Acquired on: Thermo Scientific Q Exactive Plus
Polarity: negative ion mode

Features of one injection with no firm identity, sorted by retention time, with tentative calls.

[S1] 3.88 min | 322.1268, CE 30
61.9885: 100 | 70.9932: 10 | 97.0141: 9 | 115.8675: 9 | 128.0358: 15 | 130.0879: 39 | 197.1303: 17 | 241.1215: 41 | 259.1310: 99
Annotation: No confident match or formula.

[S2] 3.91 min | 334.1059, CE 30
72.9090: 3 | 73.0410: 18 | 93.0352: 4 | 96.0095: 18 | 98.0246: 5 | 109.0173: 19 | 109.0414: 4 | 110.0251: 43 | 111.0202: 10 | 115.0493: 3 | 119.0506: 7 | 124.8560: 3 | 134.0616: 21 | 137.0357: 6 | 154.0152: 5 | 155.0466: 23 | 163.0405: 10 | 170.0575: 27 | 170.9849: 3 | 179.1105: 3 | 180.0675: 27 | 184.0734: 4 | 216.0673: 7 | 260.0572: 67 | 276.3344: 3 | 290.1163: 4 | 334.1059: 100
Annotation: Tentative formulas, best first: C15H16N3O6- (100% of fragment height).

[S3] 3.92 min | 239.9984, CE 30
95.0253: 3 | 152.0476: 2 | 160.0408: 100 <C9H6NO2- loss of SO3> | 197.1304: 8 | 239.9980: 56 <precursor>
Annotation: Ion C9H6NO5S-, likely [M-H]- of C9H7NO5S; structure open. This scan alone may not settle the call. (p = 0.91)

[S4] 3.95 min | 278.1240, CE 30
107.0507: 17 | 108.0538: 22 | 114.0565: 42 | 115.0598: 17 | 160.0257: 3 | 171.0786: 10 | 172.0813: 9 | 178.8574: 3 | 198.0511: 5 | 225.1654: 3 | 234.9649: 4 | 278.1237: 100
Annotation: No confident match or formula.

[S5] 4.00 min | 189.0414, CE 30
69.0348: 28 <C4H5O- loss of C3H4O5> | 71.0137: 3 | 79.9575: 9 | 100.9536: 4 | 109.0297: 100 <C6H5O2- loss of CH4O4> | 110.0335: 3 | 112.0402: 2 | 113.0246: 35 <C5H5O3- loss of C2H4O3> | 127.0767: 5 | 129.0556: 2 | 144.9591: 2 | 147.0664: 3 | 157.0146: 51 <C6H5O5- loss of CH4O>
Annotation: Ion C7H9O6-, likely [M-H]- of C7H10O6; structure open. (p = 0.71) The spectrum may be mixed.
Structure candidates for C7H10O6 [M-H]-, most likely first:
  6% 2-methoxycarbonylpentanedioic acid, COC(=O)C(CCC(=O)O)C(=O)O
  4% 3-methoxycarbonylpentanedioic acid, COC(=O)C(CC(=O)O)CC(=O)O
  90% other

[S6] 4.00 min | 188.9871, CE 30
59.0139: 2 | 69.0347: 24 <C4H5O- loss of C2O4S> | 71.0138: 4 | 79.9576: 9 | 80.9654: 2 | 100.9536: 3 | 109.0297: 100 <C6H5O2- loss of SO3> | 110.0328: 3 | 113.0247: 31 <C5H5O3- loss of CO2S> | 127.0766: 3 | 144.9599: 4 <C4HO4S- loss of C2H4O> | 147.0666: 3 | 157.0146: 55 <C6H5O5- loss of S> | 188.9868: 56 <precursor>
Annotation: Best ion formula, uncertain: C6H5O5S-. (p = 0.66) The spectrum may be mixed.
Structure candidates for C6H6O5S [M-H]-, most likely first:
  16% Quinol sulfate, O=S(=O)(O)Oc1ccc(O)cc1
  8% Pyrocatechol sulfate, O=S(=O)(O)Oc1ccccc1O
  7% resorcinol sulfate, O=S(=O)(O)Oc1cccc(O)c1
  6% Dobesilic acid, O=S(=O)(O)c1cc(O)ccc1O
  63% other

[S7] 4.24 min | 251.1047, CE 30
61.0171: 3 | 72.9933: 4 | 73.0409: 100 <C2H5N2O- loss of C10H10O3> | 94.0300: 7 <C5H4NO- loss of C7H11NO3> | 101.0246: 5 <C4H5O3- loss of C8H10N2O> | 103.0518: 6 <C3H7N2O2- loss of C9H8O2> | 120.9963: 6 | 147.0455: 21 <C9H7O2- loss of C3H8N2O2> | 163.8603: 3 | 164.0722: 34 <C9H10NO2- loss of C3H5NO2> | 175.0881: 3 | 221.0938: 79 <C11H13N2O3- loss of CH2O> | 251.1037: 71 <precursor>
Annotation: [M-H]- of C12H16N2O4; probably Ser-phe, NC(CO)C(=O)NC(Cc1ccccc1)C(=O)O or a near isomer. Likely class: Carboxylic acids and derivatives. (p = 0.89).
Structure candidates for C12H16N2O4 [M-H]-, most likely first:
  89% Ser-phe, NC(CO)C(=O)NC(Cc1ccccc1)C(=O)O
  11% other

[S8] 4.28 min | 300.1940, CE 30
74.0249: 3 | 88.0406: 94 <C3H6NO2-> | 89.0438: 2 | 135.0453: 5 <C8H7O2- loss of C6H19N3O2> | 136.0406: 2 | 143.1193: 5 <C7H15N2O- loss of C7H11NO3> | 211.1459: 12 <C11H19N2O2- loss of C3H7NO2> | 213.0236: 23 | 220.0988: 3 | 256.2036: 8 <C13H26N3O2- loss of CO2> | 300.1937: 100 <precursor>
Annotation: Best ion formula, uncertain: C14H26N3O4-. (p = 0.51).
Structure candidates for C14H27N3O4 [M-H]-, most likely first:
  20% Val-Leu-Ala, CC(C)CC(NC(=O)C(N)C(C)C)C(=O)NC(C)C(=O)O
  6% Ile-Val-Ala, CCC(C)C(N)C(=O)NC(C(=O)NC(C)C(=O)O)C(C)C
  5% Leu-Val-Ala, CC(C)CC(N)C(=O)NC(C(=O)NC(C)C(=O)O)C(C)C
  69% other
